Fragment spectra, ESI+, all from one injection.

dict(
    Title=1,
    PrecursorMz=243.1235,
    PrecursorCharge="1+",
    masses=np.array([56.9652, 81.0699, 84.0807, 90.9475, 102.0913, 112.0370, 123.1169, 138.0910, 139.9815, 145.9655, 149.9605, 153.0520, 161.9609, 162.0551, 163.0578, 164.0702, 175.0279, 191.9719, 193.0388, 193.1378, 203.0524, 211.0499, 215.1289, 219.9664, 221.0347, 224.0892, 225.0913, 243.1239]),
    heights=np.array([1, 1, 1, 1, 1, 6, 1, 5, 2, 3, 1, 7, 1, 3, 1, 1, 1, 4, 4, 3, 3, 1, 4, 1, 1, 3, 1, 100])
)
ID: Losses from the precursor: CO to 215.1289, C6H10O5 to 81.0699. Small ions: 123.1169 C9H15+, 102.0913 C5H12NO+, 84.0807 C5H10N+, 81.0699 C6H9+. RT 35 s.

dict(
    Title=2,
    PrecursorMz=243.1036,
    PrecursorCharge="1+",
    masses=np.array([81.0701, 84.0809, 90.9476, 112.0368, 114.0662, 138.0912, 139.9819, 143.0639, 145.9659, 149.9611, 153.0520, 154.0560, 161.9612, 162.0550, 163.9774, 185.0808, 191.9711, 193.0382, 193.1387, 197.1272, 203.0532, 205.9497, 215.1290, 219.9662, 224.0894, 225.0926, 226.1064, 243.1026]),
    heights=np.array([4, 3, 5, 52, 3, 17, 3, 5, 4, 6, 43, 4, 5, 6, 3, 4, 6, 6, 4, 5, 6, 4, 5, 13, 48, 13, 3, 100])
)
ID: [M+Na]+ of C9H17NO5; best candidate, uncertain: pantothenic acid, CC(C)(CO)C(O)C(=O)NCCC(=O)O. What was isolated is the M+1 isotope of that ion. RT 34 s.

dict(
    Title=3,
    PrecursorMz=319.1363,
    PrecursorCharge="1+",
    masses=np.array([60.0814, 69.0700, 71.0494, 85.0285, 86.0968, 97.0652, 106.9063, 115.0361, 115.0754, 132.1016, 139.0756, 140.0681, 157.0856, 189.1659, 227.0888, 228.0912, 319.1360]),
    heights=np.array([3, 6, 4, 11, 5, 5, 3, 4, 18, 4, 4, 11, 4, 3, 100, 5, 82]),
    annotation=["", "C5H9+", "", "C4H5O2+", "", "C6H9O+", "", "C3H8NaO3+", "C6H11O2+", "", "", "", "", "", "C9H16NaO5+", "", "C12H24NaO8+ precursor"]
)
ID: Likely formula C12H24O8 ([M+Na]+, ion C12H24NaO8+). RT 35 s.

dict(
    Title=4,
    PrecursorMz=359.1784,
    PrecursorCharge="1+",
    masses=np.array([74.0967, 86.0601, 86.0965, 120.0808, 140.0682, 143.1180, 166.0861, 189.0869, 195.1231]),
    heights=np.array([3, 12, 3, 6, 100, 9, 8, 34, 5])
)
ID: Small ions: 143.1180 C7H15N2O+, 120.0808 C8H10N+, 86.0601 C4H8NO+. RT 33 s.

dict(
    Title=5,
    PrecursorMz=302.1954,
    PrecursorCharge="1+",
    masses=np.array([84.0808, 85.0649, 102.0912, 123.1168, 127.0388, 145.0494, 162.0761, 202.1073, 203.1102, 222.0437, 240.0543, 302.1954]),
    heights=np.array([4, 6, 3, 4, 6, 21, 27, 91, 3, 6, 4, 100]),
    annotation=["C5H10N+ tetrahydropyridinium (piperidine type)", "C5H9O+", "", "C9H15+", "C6H7O3+", "C6H9O4+", "C6H12NO4+", "C9H16NO4+", "", "", "", "C15H28NO5+ precursor"]
)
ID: [M+H]+ of C15H27NO5, probably CC1(C)CC(O)CC(C)(C)N1CCOC(=O)CCC(=O)O. RT 32 s.
Chance of each structure for C15H27NO5 [M+H]+: CC1(C)CC(O)CC(C)(C)N1CCOC(=O)CCC(=O)O 0.73; something else 0.27

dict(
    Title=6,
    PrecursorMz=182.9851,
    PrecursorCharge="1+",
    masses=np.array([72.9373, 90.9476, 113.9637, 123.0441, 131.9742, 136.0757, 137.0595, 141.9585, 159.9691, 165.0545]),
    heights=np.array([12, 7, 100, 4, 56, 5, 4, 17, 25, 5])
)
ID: Reads as inorganic or metal-containing ion. RT 37 s.

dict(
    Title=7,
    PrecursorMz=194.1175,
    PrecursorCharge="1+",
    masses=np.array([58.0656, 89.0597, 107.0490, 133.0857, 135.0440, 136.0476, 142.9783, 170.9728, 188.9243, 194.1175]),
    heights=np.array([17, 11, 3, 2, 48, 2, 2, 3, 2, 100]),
    annotation=["C3H8N+", "", "C7H7O+", "", "C8H7O2+", "", "", "", "", "C11H16NO2+ precursor"]
)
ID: [M]+ of C11H16NO2; best candidate, uncertain: (4-carboxyphenyl)methyl-trimethylazanium, C[N+](C)(C)Cc1ccc(C(=O)O)cc1. RT 37 s.
Chance of each structure for C11H16NO2 [M]+: (4-carboxyphenyl)methyl-trimethylazanium, C[N+](C)(C)Cc1ccc(C(=O)O)cc1 0.55; (3-carboxyphenyl)methyl-trimethylazanium, C[N+](C)(C)Cc1cccc(C(=O)O)c1 0.06; something else 0.39

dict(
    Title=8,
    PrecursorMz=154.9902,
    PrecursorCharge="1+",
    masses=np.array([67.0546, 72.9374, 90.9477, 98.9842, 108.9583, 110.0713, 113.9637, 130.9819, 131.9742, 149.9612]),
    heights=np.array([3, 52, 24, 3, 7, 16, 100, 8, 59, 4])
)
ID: Reads as inorganic or metal-containing ion. RT 38 s.

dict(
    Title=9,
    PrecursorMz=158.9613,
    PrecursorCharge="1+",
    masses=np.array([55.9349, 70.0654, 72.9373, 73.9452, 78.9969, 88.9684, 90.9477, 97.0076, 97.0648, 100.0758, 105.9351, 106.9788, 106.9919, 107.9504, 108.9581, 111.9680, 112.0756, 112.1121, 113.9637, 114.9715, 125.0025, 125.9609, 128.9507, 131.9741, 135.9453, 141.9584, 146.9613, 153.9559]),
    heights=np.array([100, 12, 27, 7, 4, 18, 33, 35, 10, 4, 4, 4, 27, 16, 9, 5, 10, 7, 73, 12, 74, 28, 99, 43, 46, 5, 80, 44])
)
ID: Reads as inorganic or metal-containing ion. RT 36 s.

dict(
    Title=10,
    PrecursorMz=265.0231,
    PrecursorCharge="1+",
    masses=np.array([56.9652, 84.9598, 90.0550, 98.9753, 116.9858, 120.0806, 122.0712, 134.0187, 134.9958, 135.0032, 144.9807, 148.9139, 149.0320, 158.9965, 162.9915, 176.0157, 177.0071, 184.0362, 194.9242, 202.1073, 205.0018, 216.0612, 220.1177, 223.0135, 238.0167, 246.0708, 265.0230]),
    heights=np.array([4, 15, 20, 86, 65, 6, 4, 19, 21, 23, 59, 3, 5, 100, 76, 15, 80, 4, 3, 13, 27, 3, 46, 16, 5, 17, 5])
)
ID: Likely calcium adduct ion: CaC7H13O8+. RT 33 s.

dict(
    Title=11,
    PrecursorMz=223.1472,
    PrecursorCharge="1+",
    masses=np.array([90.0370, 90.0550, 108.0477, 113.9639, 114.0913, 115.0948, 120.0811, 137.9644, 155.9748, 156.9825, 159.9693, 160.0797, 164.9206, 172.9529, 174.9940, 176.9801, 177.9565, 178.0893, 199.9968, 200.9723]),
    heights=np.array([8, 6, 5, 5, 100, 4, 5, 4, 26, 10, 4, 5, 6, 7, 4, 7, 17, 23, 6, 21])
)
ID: Losses from the precursor: C2H7N to 178.0893. Small ions: 90.0550 C3H8NO2+. Tentative formulas, best first: C9H23N2O2S+ (45% of fragment height). RT 34 s.

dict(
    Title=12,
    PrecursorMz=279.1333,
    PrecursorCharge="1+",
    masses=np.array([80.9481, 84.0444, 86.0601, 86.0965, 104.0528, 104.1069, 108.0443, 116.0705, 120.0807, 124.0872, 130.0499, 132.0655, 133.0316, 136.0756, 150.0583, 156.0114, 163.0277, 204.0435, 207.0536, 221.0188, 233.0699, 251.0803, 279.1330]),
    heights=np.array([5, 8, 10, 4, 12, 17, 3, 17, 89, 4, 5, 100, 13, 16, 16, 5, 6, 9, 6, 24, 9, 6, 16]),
    annotation=["", "C4H6NO+", "C4H8NO+", "C5H12N+", "", "C5H14NO+", "", "C5H10NO2+", "C8H10N+", "", "C5H8NO3+", "C5H10NO3+", "", "C8H10NO+", "", "", "", "", "", "", "", "", "C14H19N2O4+ precursor"]
)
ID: Likely NC(Cc1ccccc1)C(=O)N1CC(O)CC1C(=O)O or a close isomer (C14H18N2O4, [M+H]+). RT 33 s.
Chance of each structure for C14H18N2O4 [M+H]+: NC(Cc1ccccc1)C(=O)N1CC(O)CC1C(=O)O 0.76; something else 0.24

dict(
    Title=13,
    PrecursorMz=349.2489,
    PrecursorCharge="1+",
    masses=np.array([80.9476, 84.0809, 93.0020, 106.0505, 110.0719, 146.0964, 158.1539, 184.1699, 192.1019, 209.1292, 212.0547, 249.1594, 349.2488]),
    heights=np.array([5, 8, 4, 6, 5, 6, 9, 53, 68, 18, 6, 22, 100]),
    annotation=["", "C5H10N+", "", "C3H8NO3+", "", "C10H12N+", "C9H20NO+", "C11H22NO+", "C11H14NO2+", "C11H17N2O2+", "", "C14H21N2O2+", "C20H33N2O3+ precursor"]
)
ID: Likely formula C20H32N2O3 ([M+H]+, ion C20H33N2O3+). RT 36 s.
Chance of each structure for C20H32N2O3 [M+H]+: CC1(C)CC(O)CC(C)(C)N1CCNC(Cc1ccccc1)C(=O)O (in silico) 0.22; something else 0.78

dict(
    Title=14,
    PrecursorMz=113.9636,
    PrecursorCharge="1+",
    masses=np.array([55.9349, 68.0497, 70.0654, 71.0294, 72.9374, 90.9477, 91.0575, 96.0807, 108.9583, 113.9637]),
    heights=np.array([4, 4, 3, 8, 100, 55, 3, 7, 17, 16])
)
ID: Likely iron adduct ion: FeC2H4NO+. RT 37 s.

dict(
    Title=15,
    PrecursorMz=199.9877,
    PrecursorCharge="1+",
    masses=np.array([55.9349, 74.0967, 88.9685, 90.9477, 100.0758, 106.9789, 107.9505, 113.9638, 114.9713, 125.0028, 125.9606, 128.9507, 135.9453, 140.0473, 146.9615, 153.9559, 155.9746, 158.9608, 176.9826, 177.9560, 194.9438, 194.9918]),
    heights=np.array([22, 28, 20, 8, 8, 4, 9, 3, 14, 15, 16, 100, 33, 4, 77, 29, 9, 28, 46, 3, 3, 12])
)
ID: Reads as inorganic or metal-containing ion. RT 38 s.
